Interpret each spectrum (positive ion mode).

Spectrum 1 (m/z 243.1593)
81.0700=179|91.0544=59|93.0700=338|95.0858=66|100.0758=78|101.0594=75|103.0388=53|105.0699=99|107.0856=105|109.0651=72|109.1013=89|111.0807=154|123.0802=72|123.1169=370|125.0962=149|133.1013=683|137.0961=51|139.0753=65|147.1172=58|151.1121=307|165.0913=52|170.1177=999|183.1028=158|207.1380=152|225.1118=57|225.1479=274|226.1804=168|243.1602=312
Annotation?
Ion C13H23O4+, likely [M+H]+ of C13H22O4; structure open. Observed at 5.8 min.
Assigned peaks: 243.1602 C13H23O4+ (precursor) | 225.1479 C13H21O3+ (loss of H2O) | 207.1380 C13H19O2+ (loss of 2 H2O) | 165.0913 C10H13O2+ (loss of C3H10O2) | 151.1121 C10H15O+ (loss of C3H8O3) | 147.1172 C11H15+ (loss of C2H8O4) | 139.0753 C8H11O2+ (loss of C5H12O2) | 137.0961 C9H13O+ (loss of C4H10O3) | 133.1013 C10H13+ (loss of C3H10O4) | 125.0962 C8H13O+ (loss of C5H10O3) | 123.1169 C9H15+ (loss of C4H8O4) | 123.0802 C8H11O+ (loss of C5H12O3) | 111.0807 C7H11O+ (loss of C6H12O3) | 109.1013 C8H13+ (loss of C5H10O4) | 109.0651 C7H9O+ (loss of C6H14O3) | 107.0856 C8H11+ (loss of C5H12O4) | 105.0699 C8H9+ (loss of C5H14O4) | 103.0388 C4H7O3+ (loss of C9H16O) | 101.0594 C5H9O2+ (loss of C8H14O2) | 95.0858 C7H11+ (loss of C6H12O4) | 93.0700 C7H9+ (loss of C6H14O4) | 91.0544 C7H7+ (loss of C6H16O4) | 81.0700 C6H9+ (loss of C7H14O4)

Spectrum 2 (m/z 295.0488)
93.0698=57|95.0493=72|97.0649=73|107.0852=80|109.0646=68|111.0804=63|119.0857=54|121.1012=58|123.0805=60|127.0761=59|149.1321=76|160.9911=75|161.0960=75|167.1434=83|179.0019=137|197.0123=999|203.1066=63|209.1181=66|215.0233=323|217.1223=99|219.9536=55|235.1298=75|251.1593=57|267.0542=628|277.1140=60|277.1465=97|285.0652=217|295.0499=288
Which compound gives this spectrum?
Mass differences fit CO to 267.0542. By mass alone: 123.0805 C8H11O+, 119.0857 C9H11+, 111.0804 C7H11O+, 109.0646 C7H9O+, 107.0852 C8H11+, 97.0649 C6H9O+, 95.0493 C6H7O+, 93.0698 C7H9+. Tentative formulas, best first: C10H17O6P2+, score 0.08. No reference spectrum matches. Observed at 5.9 min.

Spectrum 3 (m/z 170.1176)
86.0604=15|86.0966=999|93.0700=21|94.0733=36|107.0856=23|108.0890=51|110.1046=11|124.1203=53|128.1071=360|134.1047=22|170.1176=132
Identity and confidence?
Ion C9H16NO2+, likely [M+H]+ of C9H15NO2; structure open. Observed at 6.1 min.
Assigned peaks: 170.1176 C9H16NO2+ (precursor) | 128.1071 C7H14NO+ (loss of C2H2O) | 86.0966 C5H12N+ (loss of C4H4O2)

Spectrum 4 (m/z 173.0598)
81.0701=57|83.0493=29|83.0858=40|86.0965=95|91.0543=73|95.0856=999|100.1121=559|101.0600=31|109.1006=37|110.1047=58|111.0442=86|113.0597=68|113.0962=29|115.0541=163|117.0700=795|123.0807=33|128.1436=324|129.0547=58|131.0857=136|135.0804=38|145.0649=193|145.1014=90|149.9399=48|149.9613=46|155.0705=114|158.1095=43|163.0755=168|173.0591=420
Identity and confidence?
The ion is C11H9O2+. May be an in-source fragment. Much of the strong signal is not assigned to this ion. Observed at 6.2 min.

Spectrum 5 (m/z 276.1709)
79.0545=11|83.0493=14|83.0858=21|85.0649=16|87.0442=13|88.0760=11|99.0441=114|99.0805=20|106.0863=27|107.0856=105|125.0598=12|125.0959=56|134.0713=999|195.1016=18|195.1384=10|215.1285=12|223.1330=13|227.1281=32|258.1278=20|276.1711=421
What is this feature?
Ion C15H22N3O2+, likely [M+H]+ of C15H21N3O2; structure open. Observed at 6.5 min.
Assigned peaks: 276.1711 C15H22N3O2+ (precursor) | 134.0713 C7H8N3+ (loss of C8H14O2) | 125.0959 C8H13O+ (loss of C7H9N3O) | 107.0856 C8H11+ (loss of C7H11N3O2) | 99.0441 C5H7O2+ (loss of C10H15N3)

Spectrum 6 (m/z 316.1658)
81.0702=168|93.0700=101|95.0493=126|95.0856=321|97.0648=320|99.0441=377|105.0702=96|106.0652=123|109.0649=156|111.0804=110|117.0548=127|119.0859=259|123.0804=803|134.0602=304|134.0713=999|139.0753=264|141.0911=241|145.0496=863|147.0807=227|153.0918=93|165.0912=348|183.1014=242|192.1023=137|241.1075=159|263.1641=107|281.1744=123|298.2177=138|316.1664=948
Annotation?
Ion formula probably C17H22N3O3+. Observed at 6.7 min.
Assigned peaks: 316.1664 C17H22N3O3+ (precursor) | 192.1023 C11H14NO2+ (loss of C6H8N2O) | 183.1014 C10H15O3+ (loss of C7H7N3) | 165.0912 C10H13O2+ (loss of C7H9N3O) | 153.0918 C9H13O2+ (loss of C8H9N3O) | 147.0807 C10H11O+ (loss of C7H11N3O2) | 141.0911 C8H13O2+ (loss of C9H9N3O) | 139.0753 C8H11O2+ (loss of C9H11N3O) | 134.0713 C7H8N3+ (loss of C10H14O3) | 134.0602 C8H8NO+ (loss of C9H14N2O2) | 123.0804 C8H11O+ (loss of C9H11N3O2) | 119.0859 C9H11+ (loss of C8H11N3O3) | 117.0548 C5H9O3+ (loss of C12H13N3) | 111.0804 C7H11O+ | 109.0649 C7H9O+ | 106.0652 C7H8N+ | 105.0702 C8H9+ | 99.0441 C5H7O2+ | 97.0648 C6H9O+ | 95.0856 C7H11+ | 95.0493 C6H7O+ | 93.0700 C7H9+ | 81.0702 C6H9+

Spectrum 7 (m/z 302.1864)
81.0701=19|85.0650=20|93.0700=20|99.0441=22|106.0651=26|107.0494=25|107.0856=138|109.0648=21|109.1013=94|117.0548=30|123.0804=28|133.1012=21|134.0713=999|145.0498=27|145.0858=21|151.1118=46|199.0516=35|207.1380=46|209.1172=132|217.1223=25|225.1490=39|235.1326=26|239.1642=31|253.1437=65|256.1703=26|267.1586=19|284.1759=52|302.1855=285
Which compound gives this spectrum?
Ion C17H24N3O2+, likely [M+H]+ of C17H23N3O2; structure open. Observed at 6.9 min.
Assigned peaks: 302.1855 C17H24N3O2+ (precursor) | 284.1759 C17H22N3O+ (loss of H2O) | 207.1380 C13H19O2+ (loss of C4H5N3) | 151.1118 C10H15O+ (loss of C7H9N3O) | 134.0713 C7H8N3+ (loss of C10H16O2) | 109.1013 C8H13+ (loss of C9H11N3O2) | 107.0856 C8H11+ (loss of C9H13N3O2)

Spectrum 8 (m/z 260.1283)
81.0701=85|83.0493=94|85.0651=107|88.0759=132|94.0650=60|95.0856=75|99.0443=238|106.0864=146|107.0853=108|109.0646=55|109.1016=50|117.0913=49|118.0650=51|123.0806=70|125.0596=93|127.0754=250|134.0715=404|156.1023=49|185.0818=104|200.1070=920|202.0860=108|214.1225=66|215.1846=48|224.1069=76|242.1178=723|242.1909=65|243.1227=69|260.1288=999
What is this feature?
Ion C15H18NO3+, likely [M+H]+ of C15H17NO3; structure open. Observed at 7.0 min.
Assigned peaks: 260.1288 C15H18NO3+ (precursor) | 242.1178 C15H16NO2+ (loss of H2O) | 224.1069 C15H14NO+ (loss of 2 H2O) | 214.1225 C14H16NO+ (loss of CH2O2) | 202.0860 C12H12NO2+ (loss of C3H6O) | 200.1070 C13H14NO+ (loss of C2H4O2) | 156.1023 C8H14NO2+ (loss of C7H4O) | 127.0754 C7H11O2+ (loss of C8H7NO) | 125.0596 C7H9O2+ (loss of C8H9NO) | 123.0806 C8H11O+ (loss of C7H7NO2) | 118.0650 C8H8N+ (loss of C7H10O3) | 117.0913 C6H13O2+ (loss of C9H5NO) | 109.1016 C8H13+ (loss of C7H5NO3) | 109.0646 C7H9O+ (loss of C8H9NO2) | 107.0853 C8H11+ (loss of C7H7NO3) | 106.0864 C4H12NO2+ (loss of C11H6O) | 99.0443 C5H7O2+ (loss of C10H11NO) | 95.0856 C7H11+ (loss of C8H7NO3) | 94.0650 C6H8N+ (loss of C9H10O3) | 88.0759 C4H10NO+ (loss of C11H8O2) | 85.0651 C5H9O+ (loss of C10H9NO2) | 83.0493 C5H7O+ (loss of C10H11NO2) | 81.0701 C6H9+ (loss of C9H9NO3)

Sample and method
Source given for the study: environmental samples
MS platform: Q Exactive
Study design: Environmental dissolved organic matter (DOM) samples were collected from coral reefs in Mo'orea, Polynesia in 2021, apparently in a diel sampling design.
Material: reef water dissolved organic matter
Setting: coral reef
Title: Moorea2021 Diel PearlJam Recharge
